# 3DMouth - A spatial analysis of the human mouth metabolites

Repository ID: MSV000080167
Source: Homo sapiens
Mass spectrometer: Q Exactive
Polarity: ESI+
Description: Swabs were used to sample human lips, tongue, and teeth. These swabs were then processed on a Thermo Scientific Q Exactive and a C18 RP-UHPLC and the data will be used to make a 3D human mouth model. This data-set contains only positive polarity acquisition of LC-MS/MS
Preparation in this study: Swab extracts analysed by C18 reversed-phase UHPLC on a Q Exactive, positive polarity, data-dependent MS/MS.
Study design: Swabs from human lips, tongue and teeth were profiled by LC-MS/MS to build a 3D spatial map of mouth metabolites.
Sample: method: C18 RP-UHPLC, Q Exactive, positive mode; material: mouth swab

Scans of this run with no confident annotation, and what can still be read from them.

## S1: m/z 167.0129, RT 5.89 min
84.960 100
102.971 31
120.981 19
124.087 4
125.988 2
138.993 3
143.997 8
Likely inorganic or metal-containing ion.

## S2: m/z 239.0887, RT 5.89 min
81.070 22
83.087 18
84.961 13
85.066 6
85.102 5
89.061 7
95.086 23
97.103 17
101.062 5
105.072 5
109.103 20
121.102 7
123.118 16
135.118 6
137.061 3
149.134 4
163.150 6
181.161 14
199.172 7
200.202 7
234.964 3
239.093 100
By mass alone: 95.086 C7H11+, 85.066 C5H9O+, 81.070 C6H9+. No confident formula. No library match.

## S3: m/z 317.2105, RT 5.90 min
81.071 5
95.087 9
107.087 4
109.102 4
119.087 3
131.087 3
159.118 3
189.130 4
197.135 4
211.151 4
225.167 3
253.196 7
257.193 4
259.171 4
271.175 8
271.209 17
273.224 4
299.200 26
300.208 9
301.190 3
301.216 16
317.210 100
Neutral losses: H2O to 299.200, CH2O2 + H2O to 253.196. By mass alone: 159.118 C12H15+, 131.087 C10H11+, 119.087 C9H11+, 109.102 C8H13+. No confident formula. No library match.

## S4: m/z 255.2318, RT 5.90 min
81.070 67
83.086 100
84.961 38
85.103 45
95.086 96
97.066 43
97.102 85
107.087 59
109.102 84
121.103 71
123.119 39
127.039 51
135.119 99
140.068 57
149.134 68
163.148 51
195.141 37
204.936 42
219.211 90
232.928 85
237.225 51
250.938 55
The ion is C16H31O2+. This scan alone may not settle the call. Much of the strong signal is not assigned to this ion.

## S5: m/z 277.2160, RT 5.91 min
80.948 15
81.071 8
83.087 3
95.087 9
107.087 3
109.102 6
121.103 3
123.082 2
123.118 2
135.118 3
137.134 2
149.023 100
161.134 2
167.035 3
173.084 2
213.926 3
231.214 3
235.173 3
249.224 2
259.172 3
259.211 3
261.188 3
The ion is C18H29O2+. This scan alone may not settle the call. Much of the strong signal is not assigned to this ion.

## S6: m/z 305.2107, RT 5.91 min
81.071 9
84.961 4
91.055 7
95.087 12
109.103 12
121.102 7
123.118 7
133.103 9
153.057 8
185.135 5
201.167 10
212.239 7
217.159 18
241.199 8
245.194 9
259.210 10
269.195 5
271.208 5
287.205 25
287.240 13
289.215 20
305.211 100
The ion is C19H29O3+.

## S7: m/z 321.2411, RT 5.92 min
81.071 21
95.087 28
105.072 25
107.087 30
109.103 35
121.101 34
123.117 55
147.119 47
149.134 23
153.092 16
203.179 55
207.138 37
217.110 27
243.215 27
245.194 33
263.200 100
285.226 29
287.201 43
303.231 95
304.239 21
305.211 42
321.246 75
Neutral losses: H2O to 303.231. By mass alone: 123.117 C9H15+, 121.101 C9H13+. No confident formula. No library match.

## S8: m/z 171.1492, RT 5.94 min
83.050 3
83.086 14 C6H11+ (loss of C3H8N2O)
88.953 6
89.071 70 C3H9N2O+ (loss of C6H10)
90.075 1
90.905 5
97.102 6 C7H13+ (loss of C2H6N2O)
101.060 6
107.952 2
109.103 3
111.046 7
122.020 9
125.963 4
129.057 7
130.968 4
131.930 6
132.005 4
148.977 13
149.940 21
150.014 19
155.070 7
171.149 100 precursor
Ion C9H19N2O+, likely [M+H]+ of C9H18N2O; structure open.

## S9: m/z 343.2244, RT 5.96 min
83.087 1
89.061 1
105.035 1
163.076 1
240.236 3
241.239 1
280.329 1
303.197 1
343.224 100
The ion is C20H32NaO3+.

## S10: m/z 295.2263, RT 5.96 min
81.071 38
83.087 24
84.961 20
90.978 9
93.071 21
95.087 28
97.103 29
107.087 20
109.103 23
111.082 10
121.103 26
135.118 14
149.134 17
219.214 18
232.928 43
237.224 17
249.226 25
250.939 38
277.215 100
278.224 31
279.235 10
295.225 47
The ion is C18H31O3+.

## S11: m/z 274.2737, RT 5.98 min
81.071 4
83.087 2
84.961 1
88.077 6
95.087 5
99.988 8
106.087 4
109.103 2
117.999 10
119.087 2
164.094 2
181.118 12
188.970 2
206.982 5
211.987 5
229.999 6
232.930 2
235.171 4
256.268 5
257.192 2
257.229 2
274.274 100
The ion is C16H36NO2+.

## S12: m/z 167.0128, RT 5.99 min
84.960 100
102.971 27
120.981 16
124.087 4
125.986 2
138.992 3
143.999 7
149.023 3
Likely inorganic or metal-containing ion.

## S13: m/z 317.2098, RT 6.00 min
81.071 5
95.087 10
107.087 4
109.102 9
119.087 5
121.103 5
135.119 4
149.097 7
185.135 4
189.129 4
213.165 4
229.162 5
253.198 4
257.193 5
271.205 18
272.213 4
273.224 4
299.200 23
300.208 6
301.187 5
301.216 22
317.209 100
The ion is C18H30NaO3+. This ion alone may not settle the call.

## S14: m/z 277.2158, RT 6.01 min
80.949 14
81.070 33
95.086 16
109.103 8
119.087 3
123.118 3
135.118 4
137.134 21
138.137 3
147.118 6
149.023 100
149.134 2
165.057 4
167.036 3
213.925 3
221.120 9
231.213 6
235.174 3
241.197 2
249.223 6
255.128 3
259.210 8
Tentative composition C18H29O2+. This scan alone may not settle the call. Much of the strong signal is not assigned to this ion.

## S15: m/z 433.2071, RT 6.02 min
83.050 6 C5H7O+
111.044 13 C6H7O2+
113.060 2
127.075 5 C7H11O2+
129.055 4 C6H9O3+
155.070 100 C8H11O3+
156.074 10
173.081 23 C8H13O4+
174.084 3
217.107 16 C10H17O5+
321.141 3
389.181 7 C18H29O9+ (loss of C2H4O)
390.184 2
405.162 6
433.206 36 precursor
[M+H]+ of C20H32O10; best candidate, uncertain: 1,4,7,14,17,20-hexaoxacyclohexacosane-8,13,21,26-tetrone, O=C1CCCCC(=O)OCCOCCOC(=O)CCCCC(=O)OCCOCCO1.
Structure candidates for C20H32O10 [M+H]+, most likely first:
- 1,4,7,14,17,20-hexaoxacyclohexacosane-8,13,21,26-tetrone, O=C1CCCCC(=O)OCCOCCOC(=O)CCCCC(=O)OCCOCCO1: 67%
- none of these: 33%

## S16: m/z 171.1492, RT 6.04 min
83.051 4
83.086 14 C6H11+ (loss of C3H8N2O)
88.953 5
89.071 73 C3H9N2O+ (loss of C6H10)
90.076 3
90.905 4
97.103 5
101.061 4
107.087 3
109.103 4
111.046 9
122.021 8
129.056 5
130.968 4
131.931 4
132.005 3
147.039 2
148.978 10
149.940 20
150.014 17
155.072 9
171.149 100 precursor
Ion C9H19N2O+, likely [M+H]+ of C9H18N2O; structure open.

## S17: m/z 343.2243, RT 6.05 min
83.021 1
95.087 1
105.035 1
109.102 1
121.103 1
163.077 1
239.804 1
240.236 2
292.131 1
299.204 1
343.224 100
Tentative composition C20H32NaO3+.

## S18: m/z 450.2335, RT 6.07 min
83.050 4 C5H7O+
95.087 3
111.045 6 C6H7O2+
114.979 4
155.070 100 C8H11O3+
156.075 8
173.069 4
173.083 20
217.110 15 C13H15NO2+•
233.236 4
389.184 6
422.183 4
433.206 86 C20H33O10+ (loss of NH3)
434.212 30
Likely 1,4,7,14,17,20-hexaoxacyclohexacosane-8,13,21,26-tetrone, O=C1CCCCC(=O)OCCOCCOC(=O)CCCCC(=O)OCCOCCO1 (C20H32O10, [M+NH4]+).
Structure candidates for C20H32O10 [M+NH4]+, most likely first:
- 1,4,7,14,17,20-hexaoxacyclohexacosane-8,13,21,26-tetrone, O=C1CCCCC(=O)OCCOCCOC(=O)CCCCC(=O)OCCOCCO1: 73%
- none of these: 27%

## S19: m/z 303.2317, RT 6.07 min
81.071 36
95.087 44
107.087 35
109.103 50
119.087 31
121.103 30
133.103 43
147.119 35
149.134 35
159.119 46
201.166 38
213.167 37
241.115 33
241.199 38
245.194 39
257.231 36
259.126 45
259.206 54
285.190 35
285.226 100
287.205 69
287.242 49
No confident formula. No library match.

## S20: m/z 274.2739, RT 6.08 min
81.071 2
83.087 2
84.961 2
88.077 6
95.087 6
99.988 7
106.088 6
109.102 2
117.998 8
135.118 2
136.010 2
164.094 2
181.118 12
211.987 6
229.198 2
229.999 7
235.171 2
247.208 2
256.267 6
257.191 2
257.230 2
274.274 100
The ion is C16H36NO2+.

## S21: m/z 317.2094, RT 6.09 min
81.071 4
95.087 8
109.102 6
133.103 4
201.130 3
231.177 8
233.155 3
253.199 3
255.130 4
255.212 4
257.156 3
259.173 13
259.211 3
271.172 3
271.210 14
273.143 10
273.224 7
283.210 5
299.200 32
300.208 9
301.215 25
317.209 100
Tentative composition C18H30NaO3+.

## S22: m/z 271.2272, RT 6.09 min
81.070 57 C6H9+
83.087 46
84.961 13
90.055 29
95.086 100 C7H11+
97.102 33 C7H13+
107.087 16
109.102 58 C8H13+
111.118 15
121.103 23
123.117 23 C9H15+
133.103 17
135.082 10 C9H11O+
135.118 29
137.134 15 C10H17+
147.118 9 C11H15+
161.134 14
207.214 17
217.198 18
235.210 18
254.251 15
271.229 40 precursor
Ion C16H31O3+, likely [M+H]+ of C16H30O3; structure open. This scan alone may not settle the call.
